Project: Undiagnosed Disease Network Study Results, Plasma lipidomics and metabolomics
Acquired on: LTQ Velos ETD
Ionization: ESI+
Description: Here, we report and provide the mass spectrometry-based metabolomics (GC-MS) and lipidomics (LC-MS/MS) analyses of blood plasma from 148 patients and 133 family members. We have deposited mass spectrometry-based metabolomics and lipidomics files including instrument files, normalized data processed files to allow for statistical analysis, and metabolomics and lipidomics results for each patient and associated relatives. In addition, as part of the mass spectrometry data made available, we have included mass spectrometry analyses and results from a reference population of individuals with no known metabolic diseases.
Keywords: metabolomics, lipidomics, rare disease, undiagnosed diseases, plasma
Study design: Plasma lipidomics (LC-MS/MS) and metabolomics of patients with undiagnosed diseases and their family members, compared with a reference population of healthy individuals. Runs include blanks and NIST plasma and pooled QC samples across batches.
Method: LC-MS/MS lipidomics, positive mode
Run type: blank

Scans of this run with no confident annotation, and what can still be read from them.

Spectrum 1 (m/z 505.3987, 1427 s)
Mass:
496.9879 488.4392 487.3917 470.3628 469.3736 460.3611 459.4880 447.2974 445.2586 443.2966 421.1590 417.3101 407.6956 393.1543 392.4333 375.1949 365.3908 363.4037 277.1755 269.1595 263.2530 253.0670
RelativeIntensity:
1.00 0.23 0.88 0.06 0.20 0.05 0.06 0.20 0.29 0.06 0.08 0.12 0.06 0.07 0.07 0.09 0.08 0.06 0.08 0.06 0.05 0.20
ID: Best ion formula, uncertain: C30H53N2O4+.

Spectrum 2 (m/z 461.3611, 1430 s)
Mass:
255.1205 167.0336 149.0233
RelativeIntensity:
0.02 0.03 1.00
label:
- - [C8H5O3+]
ID: Likely formula C29H48O4 ([M+H]+, ion C29H49O4+). Class: Benzene and substituted derivatives. (p = 0.98).
Possible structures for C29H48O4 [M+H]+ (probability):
  1-O-decyl 2-O-undecyl benzene-1,2-dicarboxylate, CCCCCCCCCCCOC(=O)c1ccccc1C(=O)OCCCCCCCCCC, p=0.23
  2-henicosoxycarbonylbenzoic acid, CCCCCCCCCCCCCCCCCCCCCOC(=O)c1ccccc1C(=O)O, p=0.11
  none of these, p=0.66

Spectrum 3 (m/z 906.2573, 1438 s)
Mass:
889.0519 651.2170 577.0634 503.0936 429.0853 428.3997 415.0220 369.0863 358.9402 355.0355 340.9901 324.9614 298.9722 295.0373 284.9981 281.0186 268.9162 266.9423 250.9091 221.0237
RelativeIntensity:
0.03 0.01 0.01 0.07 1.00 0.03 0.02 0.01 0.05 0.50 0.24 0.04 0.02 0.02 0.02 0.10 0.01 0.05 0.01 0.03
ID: Reads as siloxane background ion. This scan alone may not settle the call. (p = 0.91)

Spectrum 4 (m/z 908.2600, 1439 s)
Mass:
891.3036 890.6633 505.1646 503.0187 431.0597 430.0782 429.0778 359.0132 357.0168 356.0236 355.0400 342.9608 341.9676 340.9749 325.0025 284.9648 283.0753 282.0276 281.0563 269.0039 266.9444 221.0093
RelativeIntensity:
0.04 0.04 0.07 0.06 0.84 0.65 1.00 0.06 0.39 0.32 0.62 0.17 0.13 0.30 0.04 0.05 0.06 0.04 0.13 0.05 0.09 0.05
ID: Reads as siloxane background ion. This scan alone may not settle the call. (p = 0.93)

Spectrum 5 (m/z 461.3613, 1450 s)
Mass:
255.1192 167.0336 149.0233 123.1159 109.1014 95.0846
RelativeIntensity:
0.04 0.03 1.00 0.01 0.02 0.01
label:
- - [C8H5O3+] - - -
ID: Likely formula C29H48O4 ([M+H]+, ion C29H49O4+). Class: Benzene and substituted derivatives. (p = 0.98).
Possible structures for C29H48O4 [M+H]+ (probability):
  1-O-decyl 2-O-undecyl benzene-1,2-dicarboxylate, CCCCCCCCCCCOC(=O)c1ccccc1C(=O)OCCCCCCCCCC, p=0.23
  2-henicosoxycarbonylbenzoic acid, CCCCCCCCCCCCCCCCCCCCCOC(=O)c1ccccc1C(=O)O, p=0.11
  none of these, p=0.66

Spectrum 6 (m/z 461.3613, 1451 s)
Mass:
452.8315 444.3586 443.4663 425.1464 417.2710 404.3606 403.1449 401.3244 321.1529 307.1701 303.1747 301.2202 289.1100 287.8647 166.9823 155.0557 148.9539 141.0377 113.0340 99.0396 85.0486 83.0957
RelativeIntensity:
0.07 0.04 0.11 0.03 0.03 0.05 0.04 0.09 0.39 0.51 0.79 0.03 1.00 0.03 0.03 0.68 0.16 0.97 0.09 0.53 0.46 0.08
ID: The ion is C29H49O4+. This scan alone may not settle the call. Much of the strong signal is not assigned to this ion.

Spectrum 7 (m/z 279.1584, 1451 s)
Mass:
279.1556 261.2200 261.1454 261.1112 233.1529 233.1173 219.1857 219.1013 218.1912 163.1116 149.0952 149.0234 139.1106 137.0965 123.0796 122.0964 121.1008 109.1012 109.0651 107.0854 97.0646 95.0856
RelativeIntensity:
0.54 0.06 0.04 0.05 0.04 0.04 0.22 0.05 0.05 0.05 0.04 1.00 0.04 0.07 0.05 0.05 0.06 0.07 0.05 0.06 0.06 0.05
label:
- - - - [C15H21O2+ (CH2O2 lost)] [C14H17O3+ (C2H6O lost)] - [C13H15O3+ (C3H8O lost)] - [C11H15O+] [C10H13O+] [C8H5O3+] [C9H15O+] [C9H13O+] [C8H11O+] - [C9H13+] [C8H13+] [C7H9O+] [C8H11+] [C6H9O+] [C7H11+]
ID: Likely formula C16H22O4 ([M+H]+, ion C16H23O4+). (p = 1.00).
Possible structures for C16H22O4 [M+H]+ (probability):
  Dibutyl phthalate, CCCCOC(=O)c1ccccc1C(=O)OCCCC, p=0.21
  Octyl hydrogen phthalate, CCCCCCCCOC(=O)c1ccccc1C(=O)O, p=0.08
  Diisobutyl phthalate, CC(C)COC(=O)c1ccccc1C(=O)OCC(C)C, p=0.06
  MEHP, CCCCC(CC)COC(=O)c1ccccc1C(=O)O, p=0.05
  none of these, p=0.60

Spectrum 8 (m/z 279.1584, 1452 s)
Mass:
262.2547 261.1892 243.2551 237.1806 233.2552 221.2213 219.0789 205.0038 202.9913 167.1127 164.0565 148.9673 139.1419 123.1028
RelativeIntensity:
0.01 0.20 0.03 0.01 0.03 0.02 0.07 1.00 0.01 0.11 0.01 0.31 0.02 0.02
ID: The ion is C16H23O4+. This scan alone may not settle the call. Much of the strong signal is not assigned to this ion.

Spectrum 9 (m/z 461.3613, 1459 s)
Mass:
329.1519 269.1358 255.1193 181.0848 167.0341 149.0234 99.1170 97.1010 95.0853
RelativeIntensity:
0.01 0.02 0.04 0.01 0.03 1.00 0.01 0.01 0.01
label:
- - - - - [C8H5O3+] - - -
ID: Likely formula C29H48O4 ([M+H]+, ion C29H49O4+). Class: Benzene and substituted derivatives. (p = 0.98).
Possible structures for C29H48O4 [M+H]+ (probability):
  1-O-decyl 2-O-undecyl benzene-1,2-dicarboxylate, CCCCCCCCCCCOC(=O)c1ccccc1C(=O)OCCCCCCCCCC, p=0.23
  2-henicosoxycarbonylbenzoic acid, CCCCCCCCCCCCCCCCCCCCCOC(=O)c1ccccc1C(=O)O, p=0.11
  none of these, p=0.66

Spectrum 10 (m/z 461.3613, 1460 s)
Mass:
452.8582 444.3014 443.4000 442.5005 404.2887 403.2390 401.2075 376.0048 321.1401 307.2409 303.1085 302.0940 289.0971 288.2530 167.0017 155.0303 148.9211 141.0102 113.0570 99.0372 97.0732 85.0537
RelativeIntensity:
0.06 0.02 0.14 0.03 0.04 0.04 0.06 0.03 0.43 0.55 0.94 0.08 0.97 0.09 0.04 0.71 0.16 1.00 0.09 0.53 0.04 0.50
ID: The ion is C29H49O4+. This scan alone may not settle the call. Much of the strong signal is not assigned to this ion.

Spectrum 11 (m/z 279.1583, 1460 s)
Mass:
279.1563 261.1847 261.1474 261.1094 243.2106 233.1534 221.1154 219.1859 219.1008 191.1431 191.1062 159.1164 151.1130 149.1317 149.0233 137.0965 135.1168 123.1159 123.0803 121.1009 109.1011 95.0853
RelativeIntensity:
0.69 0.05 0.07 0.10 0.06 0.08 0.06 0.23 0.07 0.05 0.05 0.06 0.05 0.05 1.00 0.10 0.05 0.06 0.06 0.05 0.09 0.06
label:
[precursor] - [C16H21O3+ (H2O lost)] - - [C15H21O2+ (CH2O2 lost)] - - [C13H15O3+ (C3H8O lost)] [C13H19O+ (C3H4O3 lost)] [C12H15O2+ (C4H8O2 lost)] [C12H15+] - [C11H17+] [C8H5O3+] [C9H13O+] [C10H15+] [C9H15+] [C8H11O+] [C9H13+] [C8H13+] [C7H11+]
ID: Likely formula C16H22O4 ([M+H]+, ion C16H23O4+). (p = 0.99).
Possible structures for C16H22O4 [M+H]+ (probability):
  Dibutyl phthalate, CCCCOC(=O)c1ccccc1C(=O)OCCCC, p=0.29
  Octyl hydrogen phthalate, CCCCCCCCOC(=O)c1ccccc1C(=O)O, p=0.07
  Diisobutyl phthalate, CC(C)COC(=O)c1ccccc1C(=O)OCC(C)C, p=0.03
  none of these, p=0.61

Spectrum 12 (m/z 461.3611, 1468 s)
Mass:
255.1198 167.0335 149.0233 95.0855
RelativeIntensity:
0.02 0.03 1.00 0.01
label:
- - [C8H5O3+] -
ID: Likely formula C29H48O4 ([M+H]+, ion C29H49O4+). Class: Benzene and substituted derivatives. (p = 0.98).
Possible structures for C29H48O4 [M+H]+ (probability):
  1-O-decyl 2-O-undecyl benzene-1,2-dicarboxylate, CCCCCCCCCCCOC(=O)c1ccccc1C(=O)OCCCCCCCCCC, p=0.23
  2-henicosoxycarbonylbenzoic acid, CCCCCCCCCCCCCCCCCCCCCOC(=O)c1ccccc1C(=O)O, p=0.11
  none of these, p=0.66

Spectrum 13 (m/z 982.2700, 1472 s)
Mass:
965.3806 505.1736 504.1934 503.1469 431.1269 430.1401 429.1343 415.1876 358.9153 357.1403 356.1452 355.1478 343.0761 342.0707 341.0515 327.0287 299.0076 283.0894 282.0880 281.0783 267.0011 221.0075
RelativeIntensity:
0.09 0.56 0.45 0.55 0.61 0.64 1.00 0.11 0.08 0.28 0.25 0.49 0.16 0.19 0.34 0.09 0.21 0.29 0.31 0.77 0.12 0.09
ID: Reads as siloxane background ion. This scan alone may not settle the call. (p = 0.93)

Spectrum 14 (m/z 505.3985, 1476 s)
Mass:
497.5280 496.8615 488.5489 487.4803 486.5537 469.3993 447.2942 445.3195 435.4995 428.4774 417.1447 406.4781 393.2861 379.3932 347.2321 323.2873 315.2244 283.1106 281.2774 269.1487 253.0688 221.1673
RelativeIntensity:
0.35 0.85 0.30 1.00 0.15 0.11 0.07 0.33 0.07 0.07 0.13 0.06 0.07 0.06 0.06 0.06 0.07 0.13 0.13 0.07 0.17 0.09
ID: Best ion formula, uncertain: C30H53N2O4+. This scan alone may not settle the call. Much of the strong signal is not assigned to this ion.

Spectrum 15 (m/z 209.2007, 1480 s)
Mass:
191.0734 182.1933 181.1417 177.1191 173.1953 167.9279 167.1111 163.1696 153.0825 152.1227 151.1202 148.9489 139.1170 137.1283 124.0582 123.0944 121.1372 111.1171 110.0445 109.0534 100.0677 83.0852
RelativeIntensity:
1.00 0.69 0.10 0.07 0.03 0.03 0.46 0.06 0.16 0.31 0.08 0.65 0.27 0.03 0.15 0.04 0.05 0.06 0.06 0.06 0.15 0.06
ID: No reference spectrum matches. No confident formula. Fragments with one fitting formula: 111.1171 C8H15+, 83.0852 C6H11+.

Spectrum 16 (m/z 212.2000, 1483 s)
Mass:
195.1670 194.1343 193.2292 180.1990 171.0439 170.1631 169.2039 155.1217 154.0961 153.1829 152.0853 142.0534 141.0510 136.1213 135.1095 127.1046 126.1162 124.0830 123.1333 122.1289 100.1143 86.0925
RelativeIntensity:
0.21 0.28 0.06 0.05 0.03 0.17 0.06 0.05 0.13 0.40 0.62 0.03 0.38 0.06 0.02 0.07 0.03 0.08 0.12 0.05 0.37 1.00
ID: Best ion formula, uncertain: C13H26NO+. Much of the strong signal is not assigned to this ion.

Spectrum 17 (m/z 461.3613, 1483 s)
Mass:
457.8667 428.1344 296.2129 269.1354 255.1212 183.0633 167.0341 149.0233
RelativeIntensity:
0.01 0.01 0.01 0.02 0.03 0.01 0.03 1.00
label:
- - - - - - - [C8H5O3+]
ID: Likely formula C29H48O4 ([M+H]+, ion C29H49O4+). Class: Benzene and substituted derivatives. (p = 0.98).
Possible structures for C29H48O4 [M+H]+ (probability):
  1-O-decyl 2-O-undecyl benzene-1,2-dicarboxylate, CCCCCCCCCCCOC(=O)c1ccccc1C(=O)OCCCCCCCCCC, p=0.23
  2-henicosoxycarbonylbenzoic acid, CCCCCCCCCCCCCCCCCCCCCOC(=O)c1ccccc1C(=O)O, p=0.11
  none of these, p=0.66

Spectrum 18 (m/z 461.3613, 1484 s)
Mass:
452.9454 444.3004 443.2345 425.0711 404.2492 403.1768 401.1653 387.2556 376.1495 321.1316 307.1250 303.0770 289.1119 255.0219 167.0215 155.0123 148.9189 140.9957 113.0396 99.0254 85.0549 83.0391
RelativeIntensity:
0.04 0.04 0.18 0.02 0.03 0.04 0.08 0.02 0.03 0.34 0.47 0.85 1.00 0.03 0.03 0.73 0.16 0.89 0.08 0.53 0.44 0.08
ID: The ion is C29H49O4+. This scan alone may not settle the call. Much of the strong signal is not assigned to this ion.

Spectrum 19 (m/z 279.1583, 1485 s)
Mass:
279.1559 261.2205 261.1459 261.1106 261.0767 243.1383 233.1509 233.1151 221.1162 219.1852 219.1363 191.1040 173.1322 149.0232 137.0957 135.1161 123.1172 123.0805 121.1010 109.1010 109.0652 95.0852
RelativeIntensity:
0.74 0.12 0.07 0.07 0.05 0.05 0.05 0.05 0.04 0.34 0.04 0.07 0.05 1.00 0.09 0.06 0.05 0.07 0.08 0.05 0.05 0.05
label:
[precursor] - - - - [C16H19O2+ (2 H2O lost)] - - [C13H17O3+ (C3H6O lost)] - [C14H19O2+ (C2H4O2 lost)] - [C13H17+] [C8H5O3+] [C9H13O+] [C10H15+] [C9H15+] [C8H11O+] [C9H13+] [C8H13+] [C7H9O+] [C7H11+]
ID: Likely formula C16H22O4 ([M+H]+, ion C16H23O4+). Class: Benzene and substituted derivatives. (p = 0.90)

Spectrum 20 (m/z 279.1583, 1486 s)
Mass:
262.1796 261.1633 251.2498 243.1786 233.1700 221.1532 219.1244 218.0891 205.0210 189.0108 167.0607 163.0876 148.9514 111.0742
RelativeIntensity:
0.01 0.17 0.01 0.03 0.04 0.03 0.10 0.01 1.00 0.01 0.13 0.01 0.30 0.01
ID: The ion is C16H23O4+. This scan alone may not settle the call. Much of the strong signal is not assigned to this ion.

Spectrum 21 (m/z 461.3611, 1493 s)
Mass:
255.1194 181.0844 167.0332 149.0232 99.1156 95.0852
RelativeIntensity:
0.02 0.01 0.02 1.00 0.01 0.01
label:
- - - [C8H5O3+] - -
ID: Likely formula C29H48O4 ([M+H]+, ion C29H49O4+). Class: Benzene and substituted derivatives. (p = 0.98).
Possible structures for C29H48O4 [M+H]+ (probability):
  1-O-decyl 2-O-undecyl benzene-1,2-dicarboxylate, CCCCCCCCCCCOC(=O)c1ccccc1C(=O)OCCCCCCCCCC, p=0.23
  2-henicosoxycarbonylbenzoic acid, CCCCCCCCCCCCCCCCCCCCCOC(=O)c1ccccc1C(=O)O, p=0.11
  none of these, p=0.66

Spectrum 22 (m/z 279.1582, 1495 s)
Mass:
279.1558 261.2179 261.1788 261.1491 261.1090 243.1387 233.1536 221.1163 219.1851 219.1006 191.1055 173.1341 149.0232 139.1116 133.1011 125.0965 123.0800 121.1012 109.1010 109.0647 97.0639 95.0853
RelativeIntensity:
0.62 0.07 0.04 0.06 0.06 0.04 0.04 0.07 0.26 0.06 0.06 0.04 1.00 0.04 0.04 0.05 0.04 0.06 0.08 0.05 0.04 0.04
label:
[precursor] - - [C16H21O3+ (H2O lost)] - [C16H19O2+ (2 H2O lost)] [C15H21O2+ (CH2O2 lost)] [C13H17O3+ (C3H6O lost)] - [C13H15O3+ (C3H8O lost)] [C12H15O2+ (C4H8O2 lost)] - [C8H5O3+] [C9H15O+] [C10H13+] [C8H13O+] [C8H11O+] [C9H13+] [C8H13+] [C7H9O+] [C6H9O+] [C7H11+]
ID: Likely formula C16H22O4 ([M+H]+, ion C16H23O4+). (p = 1.00).
Possible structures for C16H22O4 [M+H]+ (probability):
  Dibutyl phthalate, CCCCOC(=O)c1ccccc1C(=O)OCCCC, p=0.30
  Diisobutyl phthalate, CC(C)COC(=O)c1ccccc1C(=O)OCC(C)C, p=0.07
  Octyl hydrogen phthalate, CCCCCCCCOC(=O)c1ccccc1C(=O)O, p=0.06
  MEHP, CCCCC(CC)COC(=O)c1ccccc1C(=O)O, p=0.03
  none of these, p=0.54
